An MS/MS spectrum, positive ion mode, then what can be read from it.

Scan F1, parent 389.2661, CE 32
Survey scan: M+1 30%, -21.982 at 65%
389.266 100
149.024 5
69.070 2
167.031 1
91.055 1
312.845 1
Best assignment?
The ion is C22H38NaO4+. Another ion of the same compound would help confirm this. It comes off at 15.8 min.

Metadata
Sample origin: Homo sapiens
Instrument: Thermo Q Exactive HF-X Orbitrap
Run type: standard
Material: NIST SRM 1950 blood plasma
This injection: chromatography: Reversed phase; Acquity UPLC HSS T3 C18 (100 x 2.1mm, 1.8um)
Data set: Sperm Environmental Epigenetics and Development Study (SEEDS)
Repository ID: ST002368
